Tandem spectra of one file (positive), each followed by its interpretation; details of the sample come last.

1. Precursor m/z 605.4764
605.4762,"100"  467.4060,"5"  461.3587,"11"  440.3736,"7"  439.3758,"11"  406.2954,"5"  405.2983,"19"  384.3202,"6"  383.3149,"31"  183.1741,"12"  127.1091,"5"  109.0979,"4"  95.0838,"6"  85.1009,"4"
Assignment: Likely formula C35H66O6 ([M+Na]+, ion C35H66NaO6+). Likely class: Glycerolipids. This scan alone may not settle the call. Estimated probability 0.92. It comes off at 767 s.
Fragment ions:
85.1009 = C6H13+
127.1091 = C8H15O+
183.1741 = C12H23O+
383.3149 = C23H43O4+
405.2983 = C23H42NaO4+
461.3587 = C27H50NaO4+
605.4762 = C35H66NaO6+ precursor

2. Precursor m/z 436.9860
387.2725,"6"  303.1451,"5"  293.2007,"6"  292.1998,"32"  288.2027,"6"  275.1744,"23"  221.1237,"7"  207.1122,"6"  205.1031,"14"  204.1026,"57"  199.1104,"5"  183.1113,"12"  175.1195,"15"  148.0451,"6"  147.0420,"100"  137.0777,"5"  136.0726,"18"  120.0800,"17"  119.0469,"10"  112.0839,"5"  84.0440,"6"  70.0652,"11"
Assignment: Low-mass fragments fit 120.0800 C8H10N+, 84.0440 C4H6NO+, 70.0652 C4H8N+. No confident formula. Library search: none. It comes off at 228 s.

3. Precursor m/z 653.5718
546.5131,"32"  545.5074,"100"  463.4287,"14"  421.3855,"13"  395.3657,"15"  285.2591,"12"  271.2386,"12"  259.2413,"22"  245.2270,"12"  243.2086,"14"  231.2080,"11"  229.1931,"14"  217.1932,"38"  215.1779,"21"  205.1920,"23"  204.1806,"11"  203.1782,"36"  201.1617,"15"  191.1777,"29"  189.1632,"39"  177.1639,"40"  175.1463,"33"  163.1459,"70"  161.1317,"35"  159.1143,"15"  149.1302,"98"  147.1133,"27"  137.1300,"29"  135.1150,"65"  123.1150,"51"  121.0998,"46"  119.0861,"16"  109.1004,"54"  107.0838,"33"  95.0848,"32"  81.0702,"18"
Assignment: Formula candidates: C40H77O6+ 0.65. If right, neutral C40H76O6, [M+H]+. Under C40H77O6+: peaks explained: 545.5074 C33H69O5+, 271.2386 C20H31+, 259.2413 C19H31+, 243.2086 C18H27+, 231.2080 C17H27+, 229.1931 C17H25+, 217.1932 C16H25+, 215.1779 C16H23+, 205.1920 C15H25+, 203.1782 C15H23+, 201.1617 C15H21+, 191.1777 C14H23+, 189.1632 C14H21+, 177.1639 C13H21+, 175.1463 C13H19+, 163.1459 C12H19+, 161.1317 C12H17+, 159.1143 C12H15+, 149.1302 C11H17+, 137.1300 C10H17+, 135.1150 C10H15+, 123.1150 C9H15+, 121.0998 C9H13+, 119.0861 C9H11+, 109.1004 C8H13+, 107.0838 C8H11+, 95.0848 C7H11+, 81.0702 C6H9+. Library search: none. It comes off at 426 s.

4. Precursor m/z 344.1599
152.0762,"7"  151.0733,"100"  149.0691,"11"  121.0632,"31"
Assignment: [M+H]+ of C18H21N3O4, probably COc1ccc(CNC(=O)C(=O)NCCc2ccccn2)c(OC)c1. Estimated probability 0.75. It comes off at 233 s.
Fragment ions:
121.0632 = C8H9O+ methoxybenzyl
149.0691 = C8H9N2O+ from *C(=O)NCCc1ccccn1
151.0733 = C9H11O2+ from *Cc1ccc(OC)cc1OC
Ranked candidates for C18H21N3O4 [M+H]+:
COc1ccc(CNC(=O)C(=O)NCCc2ccccn2)c(OC)c1, p=75%
not listed, p=25%

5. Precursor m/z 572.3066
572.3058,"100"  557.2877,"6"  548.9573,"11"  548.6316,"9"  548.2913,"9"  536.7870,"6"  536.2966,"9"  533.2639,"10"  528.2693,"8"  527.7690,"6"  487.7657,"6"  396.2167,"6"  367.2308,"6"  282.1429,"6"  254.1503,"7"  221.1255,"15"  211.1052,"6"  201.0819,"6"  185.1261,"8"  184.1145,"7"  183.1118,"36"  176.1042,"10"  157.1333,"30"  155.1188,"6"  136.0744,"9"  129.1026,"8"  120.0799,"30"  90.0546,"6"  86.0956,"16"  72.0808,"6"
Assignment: Low-mass fragments fit 129.1026 C6H13N2O+, 90.0546 C3H8NO2+, 86.0956 C5H12N+, 72.0808 C4H10N+. No confident formula. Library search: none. It comes off at 227 s.

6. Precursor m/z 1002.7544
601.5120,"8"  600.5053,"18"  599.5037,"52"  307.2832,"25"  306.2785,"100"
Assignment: Likely formula C59H104NO9P ([M+H]+, ion C59H105NO9P+). Estimated probability 0.94. It comes off at 588 s.
Fragment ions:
306.2785 = C20H36NO+
599.5037 = C39H67O4+
Ranked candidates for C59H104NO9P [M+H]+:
CCCCCC=CCC=CCCCCCCCC(=O)NCCOP(=O)(O)OCC(COC(=O)CCCCCCCC=CCC=CCCCCC)OC(=O)CCCCCCCC=CCC=CCCCCC, p=30%
CCCC=CCC=CCCCCCCCC(=O)OCC(COP(=O)(O)OCCNC(=O)CCCCCCCC=CCC=CCCCCC)OC(=O)CCCCCCCCCC=CCC=CCCCCC, p=6%
not listed, p=64%

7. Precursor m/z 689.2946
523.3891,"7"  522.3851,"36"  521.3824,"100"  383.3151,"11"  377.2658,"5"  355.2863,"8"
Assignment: No confident formula. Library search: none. It comes off at 645 s.

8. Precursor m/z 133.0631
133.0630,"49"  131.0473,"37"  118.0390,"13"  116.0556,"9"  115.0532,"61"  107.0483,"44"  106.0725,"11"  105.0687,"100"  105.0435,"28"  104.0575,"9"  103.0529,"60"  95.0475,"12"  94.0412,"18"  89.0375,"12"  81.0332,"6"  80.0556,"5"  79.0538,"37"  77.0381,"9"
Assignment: Tentative composition C9H9O+. This scan alone may not settle the call. Estimated probability 0.84. It comes off at 339 s.
Fragment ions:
77.0381 = C6H5+ (C3H4O lost)
79.0538 = C6H7+ (C3H2O lost)
81.0332 = C5H5O+ (C4H4 lost)
89.0375 = C7H5+ (C2H4O lost)
95.0475 = C6H7O+ (C3H2 lost)
103.0529 = C8H7+ (CH2O lost)
105.0687 = C8H9+ (CO lost)
107.0483 = C7H7O+ (C2H2 lost)
115.0532 = C9H7+ (H2O lost)
133.0630 = C9H9O+ precursor

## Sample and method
Source given for the study: food metagenome
Instrument: maXis
Material: Noodle_soup_with_vegetables_Asian_style
Method: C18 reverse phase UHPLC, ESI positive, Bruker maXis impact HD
Setting: liquid
Food category: food_source_complex
Extract: ethanol-water (9:1)
Project: GFOP - Food - Beverage - Data set 1
Repository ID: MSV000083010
